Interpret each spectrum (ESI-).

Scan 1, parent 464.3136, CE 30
[464.317,999] = C23H47NO6P- precursor
[403.263,57] = C21H40O5P- (loss of C2H7NO)
[140.011,23] = C2H7NO4P-
[78.959,6] = O3P-
Interpretation: Probably LPE O-18:1, C23H48NO6P, as [M-H]-. (p = 0.82). RT = 3.2 min

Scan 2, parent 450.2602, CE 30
[253.215,999] = C16H29O2- (loss of C5H12NO5P)
[395.241,251]
[414.275,160]
[396.208,126]
[406.216,95]
[196.034,88]
[130.088,36]
[414.285,32]
Interpretation: Likely formula C21H42NO7P ([M-H]-, ion C21H41NO7P-). (p = 0.74). RT = 3.2 min

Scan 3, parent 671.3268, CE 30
[415.147,999] = C15H27O13-
[397.136,552] = C15H25O12-
[273.188,56] = C18H25O2-
[229.198,47] = C17H25-
Interpretation: Tentative composition C33H51O14-. RT = 3.4 min

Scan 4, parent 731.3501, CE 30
[415.144,999] = C15H27O13-
[397.138,496] = C15H25O12-
[273.183,91] = C18H25O2-
[671.319,53]
[229.196,32]
Interpretation: Tentative composition C35H55O16-. (p = 0.65). RT = 3.4 min

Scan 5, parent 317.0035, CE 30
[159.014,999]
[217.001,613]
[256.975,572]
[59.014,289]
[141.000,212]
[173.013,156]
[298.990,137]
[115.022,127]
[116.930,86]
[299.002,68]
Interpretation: Ranked ion formulas (unconfirmed): C14H9N2O3S2- (82% of fragment height). Small ions: 59.014 C2H3O2-. RT = 3.4 min

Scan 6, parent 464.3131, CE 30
[464.315,999] = C23H47NO6P- precursor
[403.261,80] = C21H40O5P- (loss of C2H7NO)
[140.011,32] = C2H7NO4P-
[78.958,12] = O3P-
[421.269,6] = C21H42O6P- (loss of C2H5N)
Interpretation: Probably LPE O-18:1, C23H48NO6P, as [M-H]-. (p = 0.82). RT = 3.2 min

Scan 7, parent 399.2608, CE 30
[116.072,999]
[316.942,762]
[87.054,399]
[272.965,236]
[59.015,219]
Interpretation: Small ions: 116.072 C5H10NO2-, 59.015 C2H3O2-. RT = 3.4 min

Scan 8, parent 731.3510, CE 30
[415.146,999] = C15H27O13-
[397.137,309] = C15H25O12-
[273.186,46] = C18H25O2-
Interpretation: Tentative composition C35H55O16-. (p = 0.65). RT = 3.4 min

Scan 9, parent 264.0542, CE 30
[82.032,999] = C4H4NO- (loss of C5H10O5S)
[173.038,687]
[62.992,553] = CH3OS-
[48.977,528] = HOS-
[41.999,489] = CNO-
[190.025,400]
[60.977,340] = CHOS-
[86.989,325] = C3H3OS- (loss of C6H11NO5)
[77.008,306] = C2H5OS- (loss of C7H9NO5)
[129.043,198]
[84.046,160] = C4H6NO- (loss of C5H8O5S)
[58.031,88] = C2H4NO-
[45.036,78] = C2H5O-
[72.008,49] = C2H2NO2- (loss of C7H12O4S)
Interpretation: Tentative composition C9H14NO6S-. This ion alone may not settle the call. (p = 0.67). RT = 3.2 min

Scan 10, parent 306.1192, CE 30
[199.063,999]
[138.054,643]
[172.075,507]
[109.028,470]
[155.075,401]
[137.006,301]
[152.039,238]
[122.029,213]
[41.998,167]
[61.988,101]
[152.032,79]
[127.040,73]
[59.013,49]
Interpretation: Ranked ion formulas (unconfirmed): C16H20NO3S- (96% of fragment height). RT = 3.3 min

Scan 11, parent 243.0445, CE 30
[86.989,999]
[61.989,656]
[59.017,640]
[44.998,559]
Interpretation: The ion is C9H11N2O4S-. A better scan would help confirm this. Much of the strong signal is not assigned to this ion. RT = 3.4 min

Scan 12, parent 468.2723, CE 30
[253.215,999] = C16H29O2-
[140.012,508] = C2H7NO4P-
[214.048,507] = C5H13NO6P-
[78.959,210] = O3P-
[196.037,117] = C5H11NO5P-
[152.997,113] = C3H6O5P-
Interpretation: Tentative composition C21H43NO8P-. This ion alone may not settle the call. (p = 0.62). RT = 3.3 min

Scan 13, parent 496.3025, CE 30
[281.249,999] = C18H33O2-
[214.048,527] = C5H13NO6P-
[140.010,345] = C2H7NO4P-
[152.995,284] = C3H6O5P-
[196.040,268]
[78.960,136] = O3P-
[61.988,133]
Interpretation: Tentative composition C23H47NO8P-. Likely class: Glycerophospholipids. (p = 0.86). RT = 3.2 min

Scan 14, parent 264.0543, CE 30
[42.000,999] = CNO-
[82.028,623] = C4H4NO- (loss of C5H10O5S)
[62.992,581] = CH3OS-
[48.977,435] = HOS-
[100.004,378] = C3H2NO3- (loss of C6H12O3S)
[60.977,330]
[45.036,268] = C2H5O-
[72.010,245] = C2H2NO2- (loss of C7H12O4S)
[146.025,215]
[117.018,192] = C4H5O4- (loss of C5H9NO2S)
[58.029,169] = C2H4NO-
[84.045,163] = C4H6NO- (loss of C5H8O5S)
[96.043,131]
[47.966,123]
[129.040,101]
[77.006,58] = C2H5OS- (loss of C7H9NO5)
[86.991,41] = C3H3OS- (loss of C6H11NO5)
[59.011,34]
Interpretation: Tentative composition C9H14NO6S-. This ion alone may not settle the call. (p = 0.81). RT = 3.2 min

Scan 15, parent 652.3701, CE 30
[578.334,999] = C31H48NO9- (loss of C3H6O2)
[359.220,254] = C22H31O4-
[533.280,49] = C29H41O9- (loss of C5H13NO2)
Interpretation: Tentative composition C34H54NO11-. (p = 0.57). RT = 3.3 min

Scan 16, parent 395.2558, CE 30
[78.960,999] = O3P-
[395.252,286]
[292.938,70]
[274.938,68]
[59.013,32]
[235.085,31]
Interpretation: Tentative composition C19H40O6P-. A better scan would help confirm this. (p = 0.71). RT = 3.2 min

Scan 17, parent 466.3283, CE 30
[466.331,999] = C23H49NO6P- precursor
[405.278,40] = C21H42O5P- (loss of C2H7NO)
[377.245,17] = C19H38O5P- (loss of C4H11NO)
[140.011,17] = C2H7NO4P-
[78.959,10] = O3P-
[168.042,8] = C4H11NO4P-
Interpretation: A weak lead: LPE O-18:0, C23H50NO6P, [M-H]-. (p = 0.58). RT = 3.2 min

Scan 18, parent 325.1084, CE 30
[325.109,999] = C11H21N2O7S- precursor
[223.041,165] = C6H11N2O5S- (loss of C5H10O2)
[195.046,103] = C5H11N2O4S- (loss of C6H10O3)
[124.005,75]
[124.013,27]
Interpretation: [M-H]- of C11H22N2O7S, probably CC(C)(CO)C(O)C(=O)NCCC(=O)NCCS(=O)(=O)O. (p = 0.78). RT = 3.4 min.
Possible structures for C11H22N2O7S [M-H]- (probability): 0.78 CC(C)(CO)C(O)C(=O)NCCC(=O)NCCS(=O)(=O)O | 0.22 none of these

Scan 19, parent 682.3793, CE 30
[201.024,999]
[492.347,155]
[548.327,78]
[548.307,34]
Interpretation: Ranked ion formulas (unconfirmed): C35H56NO12- (100% of fragment height). RT = 3.1 min

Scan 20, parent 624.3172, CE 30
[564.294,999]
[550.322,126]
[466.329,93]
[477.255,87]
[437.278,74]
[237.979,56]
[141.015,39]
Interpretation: Mass differences fit C2H4O2 to 564.294, C2H2O3 to 550.322. RT = 3.2 min

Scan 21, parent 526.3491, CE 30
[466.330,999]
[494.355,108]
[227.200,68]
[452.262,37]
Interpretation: Ranked ion formulas (unconfirmed): C27H48N3O7- (91% of fragment height). Mass differences fit C2H4O2 to 466.330. RT = 3.1 min

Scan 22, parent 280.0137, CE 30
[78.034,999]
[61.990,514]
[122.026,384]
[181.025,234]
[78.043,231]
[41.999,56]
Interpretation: No confident match or formula. RT = 3.4 min

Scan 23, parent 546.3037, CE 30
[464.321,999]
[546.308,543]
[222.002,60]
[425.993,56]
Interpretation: No annotation. RT = 3.2 min

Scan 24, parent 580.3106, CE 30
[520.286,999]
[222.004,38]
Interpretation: Tentative composition C26H53ClNNaO7P-. This ion alone may not settle the call. Much of the strong signal is not assigned to this ion. RT = 3.2 min

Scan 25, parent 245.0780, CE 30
[42.000,999] = CNO-
[227.218,324]
[226.277,324]
[223.853,322]
[128.037,243] = C5H6NO3- (loss of C4H7NO3)
[45.035,192] = C2H5O-
[45.040,192]
Interpretation: Likely formula C9H14N2O6 ([M-H]-, ion C9H13N2O6-). Likely class: Carboxylic acids and derivatives. A better scan would help confirm this. (p = 0.88). RT = 3.4 min.
Possible structures for C9H14N2O6 [M-H]- (probability): 0.15 CCOC(=O)C(=O)NC(CCC(N)=O)C(=O)O (in silico) | 0.85 none of these

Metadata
Study organism: Galaxea fascicularis, Clavularia inflata
Acquired on: ABI Sciex 6600 TripleTOF
Time: 72 h
Method: HILIC, negative mode
Treatment: control (27 °C)
Material: whole coral holobiont
This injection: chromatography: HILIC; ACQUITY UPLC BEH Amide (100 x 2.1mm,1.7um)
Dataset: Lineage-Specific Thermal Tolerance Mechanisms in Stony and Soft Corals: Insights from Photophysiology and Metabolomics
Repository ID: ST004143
